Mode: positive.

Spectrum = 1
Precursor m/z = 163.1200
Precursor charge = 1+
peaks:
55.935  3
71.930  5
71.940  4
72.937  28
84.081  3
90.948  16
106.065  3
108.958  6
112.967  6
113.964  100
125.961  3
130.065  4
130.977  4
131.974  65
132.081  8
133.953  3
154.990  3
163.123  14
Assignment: Likely inorganic or metal-containing ion. Confidence 0.80. Eluted at 462 s.

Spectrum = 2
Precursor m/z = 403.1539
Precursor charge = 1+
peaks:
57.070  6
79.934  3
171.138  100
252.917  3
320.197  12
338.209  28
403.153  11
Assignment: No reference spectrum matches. Tentative formulas, best first: C25H23O5+ (51% of fragment height). Low-mass fragments fit 171.138 C10H19O2+, 57.070 C4H9+. Eluted at 476 s.

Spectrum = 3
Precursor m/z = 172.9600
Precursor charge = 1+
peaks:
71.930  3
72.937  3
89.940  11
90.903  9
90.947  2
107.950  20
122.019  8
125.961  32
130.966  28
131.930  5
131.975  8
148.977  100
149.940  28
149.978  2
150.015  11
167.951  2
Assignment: Likely inorganic or metal-containing ion. Confidence 0.80. Eluted at 744 s.

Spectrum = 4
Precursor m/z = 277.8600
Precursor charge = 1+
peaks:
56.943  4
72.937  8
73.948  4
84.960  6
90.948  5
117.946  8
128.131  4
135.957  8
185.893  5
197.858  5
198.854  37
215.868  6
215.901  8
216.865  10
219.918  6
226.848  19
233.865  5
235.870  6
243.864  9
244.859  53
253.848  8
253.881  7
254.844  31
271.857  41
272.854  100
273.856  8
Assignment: Likely inorganic or metal-containing ion. Confidence 0.80. Eluted at 717 s.

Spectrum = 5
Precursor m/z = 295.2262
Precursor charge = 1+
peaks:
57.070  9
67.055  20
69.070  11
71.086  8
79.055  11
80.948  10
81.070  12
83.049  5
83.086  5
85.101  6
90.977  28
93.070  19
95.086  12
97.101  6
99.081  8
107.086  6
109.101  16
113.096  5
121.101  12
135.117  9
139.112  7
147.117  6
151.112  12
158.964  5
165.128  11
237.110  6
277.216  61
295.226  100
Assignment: C18H31O3+; most likely C18H30O3 as [M+H]+. No structure assigned. Confidence 0.81. Eluted at 487 s.
Peak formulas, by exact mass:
- 295.226 = C18H31O3+ precursor
- 277.216 = C18H29O2+ (loss of H2O)
- 165.128 = C11H17O+ (loss of C7H14O2)
- 151.112 = C10H15O+ (loss of C8H16O2)
- 147.117 = C11H15+ (loss of C7H16O3)
- 139.112 = C9H15O+ (loss of C9H16O2)
- 135.117 = C10H15+ (loss of C8H16O3)
- 121.101 = C9H13+ (loss of C9H18O3)
- 113.096 = C7H13O+ (loss of C11H18O2)
- 109.101 = C8H13+ (loss of C10H18O3)
- 107.086 = C8H11+ (loss of C10H20O3)
- 99.081 = C6H11O+ (loss of C12H20O2)
- 97.101 = C7H13+ (loss of C11H18O3)
- 95.086 = C7H11+
- 93.070 = C7H9+
- 85.101 = C6H13+
- 83.086 = C6H11+
- 83.049 = C5H7O+
- 81.070 = C6H9+
- 79.055 = C6H7+
- 71.086 = C5H11+
- 69.070 = C5H9+
- 67.055 = C5H7+
- 57.070 = C4H9+

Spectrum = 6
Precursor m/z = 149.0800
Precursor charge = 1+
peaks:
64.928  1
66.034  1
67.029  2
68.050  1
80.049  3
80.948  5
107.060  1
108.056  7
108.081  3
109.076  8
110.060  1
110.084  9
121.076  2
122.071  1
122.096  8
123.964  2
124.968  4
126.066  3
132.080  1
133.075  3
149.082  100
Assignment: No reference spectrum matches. No formula scored well. Low-mass fragments fit 122.071 C6H8N3+, 107.060 C6H7N2+, 80.049 C5H6N+, 68.050 C4H6N+, 67.029 C3H3N2+, 66.034 C4H4N+. Eluted at 706 s.

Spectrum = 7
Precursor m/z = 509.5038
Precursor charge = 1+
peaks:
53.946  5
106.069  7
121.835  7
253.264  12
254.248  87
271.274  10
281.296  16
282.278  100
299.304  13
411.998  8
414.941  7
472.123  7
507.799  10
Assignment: C32H65N2O2+; most likely C32H64N2O2 as [M+H]+. No structure assigned. Class: Fatty Acyls. Confidence 0.90. Eluted at 623 s.
Peak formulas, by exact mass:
- 282.278 = C18H36NO+
- 281.296 = C18H37N2+
- 271.274 = C16H35N2O+
- 254.248 = C16H32NO+
- 253.264 = C16H33N2+
Structure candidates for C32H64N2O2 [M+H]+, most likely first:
- N-[2-(tetradecanoylamino)ethyl]hexadecanamide, CCCCCCCCCCCCCCCC(=O)NCCNC(=O)CCCCCCCCCCCCC 0.50
- none of these 0.50

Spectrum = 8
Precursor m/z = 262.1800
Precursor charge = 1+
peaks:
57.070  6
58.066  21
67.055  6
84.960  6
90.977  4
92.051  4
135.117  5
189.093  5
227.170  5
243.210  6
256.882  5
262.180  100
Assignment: C16H24NO2+; most likely C16H23NO2 as [M+H]+. No structure assigned. Confidence 0.85. Eluted at 468 s.
Peak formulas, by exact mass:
- 262.180 = C16H24NO2+ precursor
- 135.117 = C10H15+ (loss of C6H9NO2)
- 67.055 = C5H7+ (loss of C11H17NO2)
- 58.066 = C3H8N+
- 57.070 = C4H9+

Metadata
Instrument: Q Exactive
Run details: run type: standard; method: C18 reverse phase, positive ESI, Q Exactive
Dataset: ONR Primary Bile acids
Tags: GNPS, Metabolomics, Bile acids
